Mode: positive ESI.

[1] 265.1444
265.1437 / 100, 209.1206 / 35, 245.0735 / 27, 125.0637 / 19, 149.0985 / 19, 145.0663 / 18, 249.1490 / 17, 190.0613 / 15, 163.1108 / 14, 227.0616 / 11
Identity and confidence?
Ion formula probably C15H21O4+. This scan alone may not settle the call. Retention 213 s.

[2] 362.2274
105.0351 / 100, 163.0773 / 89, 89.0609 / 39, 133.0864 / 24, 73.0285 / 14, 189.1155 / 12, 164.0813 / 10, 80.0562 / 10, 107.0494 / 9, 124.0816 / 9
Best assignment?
Low-mass fragments fit 89.0609 C4H9O2+, 73.0285 C3H5O2+. Retention 216 s.

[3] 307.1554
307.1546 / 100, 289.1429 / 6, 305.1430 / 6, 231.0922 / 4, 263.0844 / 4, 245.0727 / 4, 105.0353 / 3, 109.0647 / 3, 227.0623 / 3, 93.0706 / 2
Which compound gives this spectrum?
Ion formula probably C15H24NaO5+. This scan alone may not settle the call. Retention 216 s.

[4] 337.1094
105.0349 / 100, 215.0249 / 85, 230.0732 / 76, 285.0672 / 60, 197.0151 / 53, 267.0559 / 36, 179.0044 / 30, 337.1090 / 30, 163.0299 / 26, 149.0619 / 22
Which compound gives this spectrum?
Ion formula probably C18H18NaO5+. This scan alone may not settle the call. Much of the strong signal is not assigned to this ion. Retention 228 s.

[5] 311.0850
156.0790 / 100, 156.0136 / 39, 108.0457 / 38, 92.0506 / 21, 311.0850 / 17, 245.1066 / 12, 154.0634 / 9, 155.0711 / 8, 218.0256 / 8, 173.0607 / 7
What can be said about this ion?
[M+H]+ of C12H14N4O4S; best candidate, uncertain: Sulfadimethoxine, COc1cc(NS(=O)(=O)c2ccc(N)cc2)nc(OC)n1. Class: Benzene and substituted derivatives. This scan alone may not settle the call. Confidence 0.67. Retention 233 s.
Possible structures for C12H14N4O4S [M+H]+ (probability): Sulfadimethoxine, COc1cc(NS(=O)(=O)c2ccc(N)cc2)nc(OC)n1 0.67; sulphamoprine, COc1cc(OC)nc(NS(=O)(=O)c2ccc(N)cc2)n1 0.08; Sulfadoxine, COc1ncnc(NS(=O)(=O)c2ccc(N)cc2)c1OC 0.04; something else 0.21
Peaks: 311.0850 C12H15N4O4S+ (precursor); 245.1066 C12H13N4O2+ (H2O2S lost); 155.0711 C8H11O3+; 108.0457 C6H6NO+; 92.0506 C6H6N+

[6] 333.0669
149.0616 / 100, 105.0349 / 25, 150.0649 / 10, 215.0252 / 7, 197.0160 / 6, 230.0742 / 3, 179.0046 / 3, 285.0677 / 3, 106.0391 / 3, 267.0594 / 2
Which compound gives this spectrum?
[M+Na]+ of C12H14N4O4S; best candidate, uncertain: Sulfadimethoxine, COc1cc(NS(=O)(=O)c2ccc(N)cc2)nc(OC)n1. Class: Benzene and substituted derivatives. This ion alone may not settle the call. Confidence 0.64. Retention 233 s.
Peaks: 105.0349 C7H5O+

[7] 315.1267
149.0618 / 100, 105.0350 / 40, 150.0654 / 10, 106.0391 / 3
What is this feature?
[M+H]+ of C18H18O5; probably Diethylene glycol dibenzoate, O=C(OCCOCCOC(=O)c1ccccc1)c1ccccc1 or a near isomer. Confidence 0.89. Retention 241 s.
Possible structures for C18H18O5 [M+H]+ (probability): Diethylene glycol dibenzoate, O=C(OCCOCCOC(=O)c1ccccc1)c1ccccc1 0.48; something else 0.52
Peaks: 149.0618 C9H9O2+; 105.0350 C7H5O+

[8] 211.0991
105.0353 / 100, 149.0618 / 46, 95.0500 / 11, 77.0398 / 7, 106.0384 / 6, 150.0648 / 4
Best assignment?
[M+H]+ of C11H14O4, probably 2-(2-Hydroxyethoxy)ethyl benzoate, O=C(OCCOCCO)c1ccccc1. Class: Benzene and substituted derivatives. Confidence 0.75. Retention 243 s.
Possible structures for C11H14O4 [M+H]+ (probability): 2-(2-Hydroxyethoxy)ethyl benzoate, O=C(OCCOCCO)c1ccccc1 0.75; something else 0.25
Peaks: 149.0618 C9H9O2+ (C2H6O2 lost); 105.0353 C7H5O+ benzoyl; 95.0500 C6H7O+; 77.0398 C6H5+ phenyl

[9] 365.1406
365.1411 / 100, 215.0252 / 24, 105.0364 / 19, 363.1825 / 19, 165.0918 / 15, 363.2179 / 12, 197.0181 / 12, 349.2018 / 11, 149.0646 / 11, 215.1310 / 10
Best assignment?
Ion formula probably C20H22NaO5+. This scan alone may not settle the call. Retention 244 s.

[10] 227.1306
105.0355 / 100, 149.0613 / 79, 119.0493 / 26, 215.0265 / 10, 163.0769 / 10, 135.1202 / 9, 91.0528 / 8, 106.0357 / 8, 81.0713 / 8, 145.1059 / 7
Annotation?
Likely formula C12H18O4 ([M+H]+, ion C12H19O4+). This scan alone may not settle the call. Confidence 0.87. Retention 251 s.
Peaks: 163.0769 C10H11O2+ (C2H8O2 lost); 149.0613 C9H9O2+ (C3H10O2 lost); 119.0493 C8H7O+; 105.0355 C7H5O+; 91.0528 C7H7+; 81.0713 C6H9+

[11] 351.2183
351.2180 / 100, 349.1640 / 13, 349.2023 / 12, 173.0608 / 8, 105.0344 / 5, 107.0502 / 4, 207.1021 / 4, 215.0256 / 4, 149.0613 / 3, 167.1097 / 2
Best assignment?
Ion formula probably C20H31O5+. This scan alone may not settle the call. Retention 252 s.

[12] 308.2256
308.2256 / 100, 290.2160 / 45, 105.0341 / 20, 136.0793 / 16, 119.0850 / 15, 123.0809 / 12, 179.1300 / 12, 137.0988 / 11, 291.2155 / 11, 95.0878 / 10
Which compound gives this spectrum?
Composition C18H30NO3+; not identified further. This scan alone may not settle the call. Retention 256 s.

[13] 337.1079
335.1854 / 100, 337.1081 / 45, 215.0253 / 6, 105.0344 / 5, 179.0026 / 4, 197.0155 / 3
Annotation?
Ion formula probably C18H18NaO5+. This scan alone may not settle the call. Much of the strong signal is not assigned to this ion. Retention 259 s.

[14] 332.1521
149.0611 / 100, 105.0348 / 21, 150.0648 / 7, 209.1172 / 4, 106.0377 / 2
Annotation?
[M+NH4]+ of C18H18O5, probably Diethylene glycol dibenzoate, O=C(OCCOCCOC(=O)c1ccccc1)c1ccccc1. Class: Benzene and substituted derivatives. This scan alone may not settle the call. Confidence 0.81. Retention 263 s.
Possible structures for C18H18O5 [M+NH4]+ (probability): Diethylene glycol dibenzoate, O=C(OCCOCCOC(=O)c1ccccc1)c1ccccc1 0.81; something else 0.19
Peaks: 209.1172 C12H17O3+; 149.0611 C9H9O2+; 105.0348 C7H5O+ benzoyl

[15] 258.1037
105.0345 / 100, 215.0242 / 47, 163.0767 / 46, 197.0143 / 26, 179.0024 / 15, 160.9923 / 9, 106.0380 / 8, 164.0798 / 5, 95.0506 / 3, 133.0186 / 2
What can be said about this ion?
Probably not a sample metabolite as such: calcium adduct ion, CaC10H20NO4+. Confidence 0.52. Retention 266 s.

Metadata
Source: Homo sapiens
Acquired on: maXis
Preparation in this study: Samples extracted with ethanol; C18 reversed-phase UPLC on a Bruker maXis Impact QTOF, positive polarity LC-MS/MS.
Material: oral cavity swab
Clinical group: healthy late preterm infant
Method: C18 RP-UPLC maXis Impact positive mode
Accession: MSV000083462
